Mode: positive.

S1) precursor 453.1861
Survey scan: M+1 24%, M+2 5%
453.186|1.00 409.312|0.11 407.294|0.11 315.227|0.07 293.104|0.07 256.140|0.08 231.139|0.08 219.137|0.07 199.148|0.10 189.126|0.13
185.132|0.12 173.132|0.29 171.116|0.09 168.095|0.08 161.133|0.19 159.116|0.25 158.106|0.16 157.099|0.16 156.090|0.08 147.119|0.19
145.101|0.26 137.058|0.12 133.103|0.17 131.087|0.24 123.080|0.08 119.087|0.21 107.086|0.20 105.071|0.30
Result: Ion formula probably C24H30NaO7+. This spectrum alone may not be enough to confirm it. Confidence 0.58. Eluted at 12.0 min. Collision energy 15.

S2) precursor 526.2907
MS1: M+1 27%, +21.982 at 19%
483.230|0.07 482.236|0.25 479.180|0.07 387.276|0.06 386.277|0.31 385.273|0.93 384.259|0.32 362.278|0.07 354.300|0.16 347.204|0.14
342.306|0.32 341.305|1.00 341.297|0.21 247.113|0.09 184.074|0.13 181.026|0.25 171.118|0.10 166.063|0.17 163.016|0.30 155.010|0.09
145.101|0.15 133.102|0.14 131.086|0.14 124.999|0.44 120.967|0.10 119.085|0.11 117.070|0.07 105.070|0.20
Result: Mass differences fit C2H8NO4P to 385.273. Ion formula probably C27H45NO7P+. Confidence 0.78. Eluted at 12.5 min. Collision energy 15.

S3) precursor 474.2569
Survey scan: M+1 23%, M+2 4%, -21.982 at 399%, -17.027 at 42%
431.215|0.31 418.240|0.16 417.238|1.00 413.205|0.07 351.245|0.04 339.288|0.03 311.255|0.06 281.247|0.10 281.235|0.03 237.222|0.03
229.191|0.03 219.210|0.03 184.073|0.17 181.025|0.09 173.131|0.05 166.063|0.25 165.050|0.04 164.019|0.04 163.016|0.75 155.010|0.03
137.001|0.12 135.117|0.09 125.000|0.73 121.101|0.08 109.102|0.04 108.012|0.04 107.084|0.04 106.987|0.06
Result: Probably LPE 16:1, C21H42NO7P, as [M+Na]+. Another ion of the same compound would help confirm this. Confidence 0.78. Eluted at 12.4 min. Collision energy 15.

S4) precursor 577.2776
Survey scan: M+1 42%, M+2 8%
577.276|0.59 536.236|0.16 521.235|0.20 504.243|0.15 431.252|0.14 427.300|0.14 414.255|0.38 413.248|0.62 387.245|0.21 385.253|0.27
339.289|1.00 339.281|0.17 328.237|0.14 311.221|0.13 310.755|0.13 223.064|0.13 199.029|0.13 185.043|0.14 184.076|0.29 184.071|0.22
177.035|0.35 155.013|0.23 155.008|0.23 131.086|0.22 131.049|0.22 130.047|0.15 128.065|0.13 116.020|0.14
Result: Fragments with one fitting formula: 131.086 C10H11+. No formula scored well. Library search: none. Eluted at 11.9 min. Collision energy 15.

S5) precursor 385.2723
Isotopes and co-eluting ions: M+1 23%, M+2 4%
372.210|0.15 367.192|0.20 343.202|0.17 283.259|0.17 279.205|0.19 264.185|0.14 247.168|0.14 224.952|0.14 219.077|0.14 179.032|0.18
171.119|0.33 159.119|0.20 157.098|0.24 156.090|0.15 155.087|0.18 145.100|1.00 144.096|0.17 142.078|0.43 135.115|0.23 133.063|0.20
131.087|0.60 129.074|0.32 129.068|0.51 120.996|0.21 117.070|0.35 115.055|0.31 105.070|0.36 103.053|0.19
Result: Ion formula probably C25H37O3+. Much of the strong signal is not assigned to this ion. Eluted at 12.5 min. Collision energy 15.

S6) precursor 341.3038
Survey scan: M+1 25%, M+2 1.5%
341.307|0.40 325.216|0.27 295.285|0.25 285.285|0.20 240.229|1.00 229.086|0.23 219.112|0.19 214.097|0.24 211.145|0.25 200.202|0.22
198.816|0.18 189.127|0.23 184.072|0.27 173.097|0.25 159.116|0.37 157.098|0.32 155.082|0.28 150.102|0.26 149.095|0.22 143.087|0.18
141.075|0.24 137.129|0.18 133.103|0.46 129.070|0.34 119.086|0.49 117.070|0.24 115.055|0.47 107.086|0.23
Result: Fragments with one fitting formula: 129.070 C10H9+, 119.086 C9H11+, 117.070 C9H9+, 107.086 C8H11+. No formula scored well. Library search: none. Eluted at 12.0 min. Collision energy 15.

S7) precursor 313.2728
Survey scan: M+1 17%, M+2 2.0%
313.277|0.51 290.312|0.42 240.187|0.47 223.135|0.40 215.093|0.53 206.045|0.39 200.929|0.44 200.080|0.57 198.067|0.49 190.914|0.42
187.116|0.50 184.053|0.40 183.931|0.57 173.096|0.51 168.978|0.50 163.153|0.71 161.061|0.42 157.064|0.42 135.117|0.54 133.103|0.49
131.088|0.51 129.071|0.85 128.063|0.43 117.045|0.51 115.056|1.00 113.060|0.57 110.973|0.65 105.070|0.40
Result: Ion formula probably C19H37O3+. Possibly formed in the source. Much of the strong signal is not assigned to this ion. Eluted at 12.8 min. Collision energy 15.

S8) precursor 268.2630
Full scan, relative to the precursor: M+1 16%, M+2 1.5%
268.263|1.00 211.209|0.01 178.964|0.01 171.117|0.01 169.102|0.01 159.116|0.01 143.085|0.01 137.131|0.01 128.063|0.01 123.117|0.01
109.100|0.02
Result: Ion formula C17H34NO+; adduct and structure open. This scan alone may not settle the call. Eluted at 12.1 min. Collision energy 15.

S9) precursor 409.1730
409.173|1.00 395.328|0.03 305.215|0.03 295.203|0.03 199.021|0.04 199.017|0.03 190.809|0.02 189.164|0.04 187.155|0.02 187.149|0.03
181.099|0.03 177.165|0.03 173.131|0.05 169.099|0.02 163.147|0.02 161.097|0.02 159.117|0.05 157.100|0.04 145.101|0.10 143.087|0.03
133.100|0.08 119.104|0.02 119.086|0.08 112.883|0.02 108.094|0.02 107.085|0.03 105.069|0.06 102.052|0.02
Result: Fragments with one fitting formula: 163.147 C12H19+, 159.117 C12H15+, 145.101 C11H13+, 119.086 C9H11+, 107.085 C8H11+. No formula scored well. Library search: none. The spectrum may be mixed. Eluted at 12.0 min. Collision energy 15.

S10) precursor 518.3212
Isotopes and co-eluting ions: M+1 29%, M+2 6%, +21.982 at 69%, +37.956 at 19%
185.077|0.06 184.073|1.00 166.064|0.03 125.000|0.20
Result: Probably LPC 18:3, C26H48NO7P, as [M+H]+. Confidence 0.85. Eluted at 12.2 min. Collision energy 15.

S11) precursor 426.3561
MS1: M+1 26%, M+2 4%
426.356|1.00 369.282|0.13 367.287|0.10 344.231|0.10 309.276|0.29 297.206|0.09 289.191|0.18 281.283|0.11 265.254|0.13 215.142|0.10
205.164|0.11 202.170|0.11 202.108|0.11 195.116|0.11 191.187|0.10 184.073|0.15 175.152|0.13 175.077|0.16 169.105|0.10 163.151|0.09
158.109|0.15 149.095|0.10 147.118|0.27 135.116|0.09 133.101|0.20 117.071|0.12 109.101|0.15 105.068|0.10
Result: Fragments with one fitting formula: 133.101 C10H13+, 117.071 C9H9+, 109.101 C8H13+. No formula scored well. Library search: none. Eluted at 12.6 min. Collision energy 15.

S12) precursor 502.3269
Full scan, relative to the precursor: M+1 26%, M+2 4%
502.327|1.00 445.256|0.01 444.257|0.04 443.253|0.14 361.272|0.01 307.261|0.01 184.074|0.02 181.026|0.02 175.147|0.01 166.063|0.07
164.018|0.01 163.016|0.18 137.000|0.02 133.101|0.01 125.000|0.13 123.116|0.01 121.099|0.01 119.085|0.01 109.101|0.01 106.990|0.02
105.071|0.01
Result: Probably LPC O-18:4, C26H48NO6P, as [M+H]+. Confidence 0.83. Eluted at 12.6 min. Collision energy 15.

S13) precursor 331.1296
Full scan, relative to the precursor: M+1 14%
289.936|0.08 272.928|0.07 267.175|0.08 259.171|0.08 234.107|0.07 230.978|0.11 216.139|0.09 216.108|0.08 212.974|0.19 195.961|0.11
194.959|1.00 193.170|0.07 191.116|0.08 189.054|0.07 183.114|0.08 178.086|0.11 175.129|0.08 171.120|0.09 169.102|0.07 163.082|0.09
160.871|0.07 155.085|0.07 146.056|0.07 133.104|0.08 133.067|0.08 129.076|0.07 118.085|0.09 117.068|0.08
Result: Fragments with one fitting formula: 169.102 C13H13+, 155.085 C12H11+. No formula scored well. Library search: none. Eluted at 12.1 min. Collision energy 15.

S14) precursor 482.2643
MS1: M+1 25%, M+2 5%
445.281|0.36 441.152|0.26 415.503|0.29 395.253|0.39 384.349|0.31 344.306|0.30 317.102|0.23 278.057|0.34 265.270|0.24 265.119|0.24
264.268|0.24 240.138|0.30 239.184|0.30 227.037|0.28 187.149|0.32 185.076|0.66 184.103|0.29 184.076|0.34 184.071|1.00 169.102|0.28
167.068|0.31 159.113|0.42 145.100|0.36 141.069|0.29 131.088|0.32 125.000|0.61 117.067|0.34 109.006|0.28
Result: Ion formula probably C25H41NO6P+. Another ion of the same compound would help confirm this. Eluted at 12.3 min. Collision energy 15.

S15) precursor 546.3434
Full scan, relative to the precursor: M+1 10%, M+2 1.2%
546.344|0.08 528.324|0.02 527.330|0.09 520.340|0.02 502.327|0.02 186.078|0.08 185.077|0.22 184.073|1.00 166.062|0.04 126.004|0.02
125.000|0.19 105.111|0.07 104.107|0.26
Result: Probably LPC 20:4, C28H50NO7P, as [M+H]+. The selected precursor is its M+2 isotope peak. Confidence 0.72. Eluted at 12.6 min. Collision energy 15.

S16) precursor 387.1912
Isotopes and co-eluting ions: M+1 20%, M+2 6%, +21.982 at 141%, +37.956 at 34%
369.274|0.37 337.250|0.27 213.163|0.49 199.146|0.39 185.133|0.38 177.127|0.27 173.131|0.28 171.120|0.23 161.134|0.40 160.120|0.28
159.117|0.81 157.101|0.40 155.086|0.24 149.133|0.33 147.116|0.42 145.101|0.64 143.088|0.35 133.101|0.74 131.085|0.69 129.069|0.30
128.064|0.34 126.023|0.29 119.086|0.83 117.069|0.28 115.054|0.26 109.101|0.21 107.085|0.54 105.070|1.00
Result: Fragments with one fitting formula: 159.117 C12H15+, 133.101 C10H13+, 131.085 C10H11+, 119.086 C9H11+, 105.070 C8H9+. No formula scored well. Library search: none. Eluted at 12.1 min. Collision energy 15.

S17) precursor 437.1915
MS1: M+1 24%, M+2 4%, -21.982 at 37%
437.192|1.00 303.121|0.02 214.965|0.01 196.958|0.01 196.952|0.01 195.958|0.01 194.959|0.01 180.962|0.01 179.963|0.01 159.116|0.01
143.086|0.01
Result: Ion formula probably C24H30NaO6+. This scan alone may not settle the call. Eluted at 12.1 min. Collision energy 15.

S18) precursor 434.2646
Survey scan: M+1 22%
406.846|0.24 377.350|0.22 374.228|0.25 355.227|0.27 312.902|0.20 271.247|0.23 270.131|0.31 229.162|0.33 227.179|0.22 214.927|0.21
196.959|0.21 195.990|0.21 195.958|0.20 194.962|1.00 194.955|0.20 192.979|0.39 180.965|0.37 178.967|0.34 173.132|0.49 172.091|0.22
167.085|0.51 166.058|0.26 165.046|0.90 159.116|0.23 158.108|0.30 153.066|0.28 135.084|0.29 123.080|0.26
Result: Ion formula C21H41NO6P+; adduct and structure open. Another ion of the same compound would help confirm this. Much of the strong signal is not assigned to this ion. Eluted at 12.4 min. Collision energy 15.

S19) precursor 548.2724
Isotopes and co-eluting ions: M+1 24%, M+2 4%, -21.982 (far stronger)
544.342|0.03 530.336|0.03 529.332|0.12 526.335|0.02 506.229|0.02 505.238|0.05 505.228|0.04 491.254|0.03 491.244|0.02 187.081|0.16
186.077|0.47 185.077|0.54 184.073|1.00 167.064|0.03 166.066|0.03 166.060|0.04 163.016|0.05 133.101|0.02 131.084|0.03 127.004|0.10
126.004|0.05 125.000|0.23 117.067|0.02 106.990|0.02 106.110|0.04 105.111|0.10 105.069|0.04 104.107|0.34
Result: Ion formula probably C27H44NNaO7P+. Class: Glycerophospholipids. Another ion of the same compound would help confirm this. Confidence 0.89. Eluted at 12.6 min. Collision energy 15.

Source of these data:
Mass spectrometer: Waters SYNAPT G2-S
